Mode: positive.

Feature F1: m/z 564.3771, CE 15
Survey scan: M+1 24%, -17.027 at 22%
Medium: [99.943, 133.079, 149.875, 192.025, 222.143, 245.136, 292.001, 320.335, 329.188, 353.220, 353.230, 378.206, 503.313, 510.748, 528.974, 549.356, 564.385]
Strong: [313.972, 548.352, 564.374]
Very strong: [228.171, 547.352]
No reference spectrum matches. Formula: undetermined. Precursor loses NH3 to 547.352. RT 7.3 min.

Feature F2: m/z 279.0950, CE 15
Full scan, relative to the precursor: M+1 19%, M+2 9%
Weak: [108.988, 137.957, 168.010, 171.032, 199.038, 201.013, 215.019]
Medium: [95.077, 112.988, 114.948, 115.030 [C5H8OP+], 128.057, 137.092, 171.027, 202.049, 204.971, 219.049, 235.045, 236.046, 239.961]
Strong: [279.092 [C18H16OP+ (precursor)]]
Very strong: [201.045 [C12H10OP+ (loss of C6H6)]]
[M+H]+ of C18H15OP; best candidate, uncertain: Triphenylphosphine oxide, O=P(c1ccccc1)(c1ccccc1)c1ccccc1. Class: Benzene and substituted derivatives. Estimated probability 0.62. RT 7.3 min.
Candidates for C18H15OP [M+H]+, with the chance of each: Triphenylphosphine oxide, O=P(c1ccccc1)(c1ccccc1)c1ccccc1: 0.62; something else: 0.38

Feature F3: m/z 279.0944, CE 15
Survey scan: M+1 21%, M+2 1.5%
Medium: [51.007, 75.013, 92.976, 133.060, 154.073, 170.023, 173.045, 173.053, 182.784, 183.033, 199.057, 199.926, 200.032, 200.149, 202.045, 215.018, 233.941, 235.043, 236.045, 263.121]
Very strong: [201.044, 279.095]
[M+H]+ of C18H15OP; best candidate, uncertain: Triphenylphosphine oxide, O=P(c1ccccc1)(c1ccccc1)c1ccccc1. RT 7.3 min.

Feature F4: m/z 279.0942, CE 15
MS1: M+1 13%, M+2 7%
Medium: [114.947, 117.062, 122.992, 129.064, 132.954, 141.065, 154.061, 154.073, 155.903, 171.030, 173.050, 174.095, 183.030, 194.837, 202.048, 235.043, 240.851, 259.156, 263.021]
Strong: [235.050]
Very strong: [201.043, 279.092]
[M+H]+ of C18H15OP, probably Triphenylphosphine oxide, O=P(c1ccccc1)(c1ccccc1)c1ccccc1. RT 7.3 min.

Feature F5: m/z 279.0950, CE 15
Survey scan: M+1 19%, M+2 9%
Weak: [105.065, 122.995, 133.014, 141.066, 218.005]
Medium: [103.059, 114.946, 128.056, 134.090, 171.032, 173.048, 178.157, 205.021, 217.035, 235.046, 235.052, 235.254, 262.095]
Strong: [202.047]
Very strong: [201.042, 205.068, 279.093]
Best ion formula, uncertain: C18H16OP+. Some main peaks are unassigned, so the spectrum may be mixed. RT 7.3 min.

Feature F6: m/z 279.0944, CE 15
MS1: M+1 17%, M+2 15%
Weak: [94.996, 133.060, 189.961, 196.251, 202.049, 203.050, 216.996, 236.049]
Medium: [77.033, 114.945, 120.075, 134.089, 152.059, 171.032, 173.048, 174.986, 182.029, 235.046, 236.926, 237.132]
Very strong: [201.043 [C12H10OP+ (loss of C6H6)], 279.094 [C18H16OP+ (precursor)]]
[M+H]+ of C18H15OP; best candidate, uncertain: Triphenylphosphine oxide, O=P(c1ccccc1)(c1ccccc1)c1ccccc1. Estimated probability 0.62. RT 7.3 min.
Candidates for C18H15OP [M+H]+, with the chance of each: Triphenylphosphine oxide, O=P(c1ccccc1)(c1ccccc1)c1ccccc1: 0.62; something else: 0.38

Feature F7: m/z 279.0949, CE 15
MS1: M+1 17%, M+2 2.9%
Medium: [51.916, 114.947, 122.993, 132.956, 133.903, 135.962, 137.037, 152.972, 158.089, 171.033, 174.008, 183.031, 183.035, 200.089, 202.047, 220.148, 235.042]
Strong: [173.049, 201.037, 279.099]
Very strong: [201.044 [C12H10OP+ (loss of C6H6)], 279.092 [C18H16OP+ (precursor)]]
[M+H]+ of C18H15OP; best candidate, uncertain: Triphenylphosphine oxide, O=P(c1ccccc1)(c1ccccc1)c1ccccc1. Class: Benzene and substituted derivatives. Estimated probability 0.62. RT 7.3 min.
Candidates for C18H15OP [M+H]+, with the chance of each: Triphenylphosphine oxide, O=P(c1ccccc1)(c1ccccc1)c1ccccc1: 0.62; something else: 0.38

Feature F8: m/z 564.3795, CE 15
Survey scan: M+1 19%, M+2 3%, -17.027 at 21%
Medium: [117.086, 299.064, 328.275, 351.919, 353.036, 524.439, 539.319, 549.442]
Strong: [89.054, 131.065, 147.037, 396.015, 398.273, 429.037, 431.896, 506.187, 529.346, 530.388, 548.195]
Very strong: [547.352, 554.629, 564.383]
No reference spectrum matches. Formula: undetermined. Precursor loses NH3 to 547.352, H2S to 530.388, H2O + NH3 to 529.346. RT 7.3 min.

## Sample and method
Acquired on: Waters SYNAPT G2-S
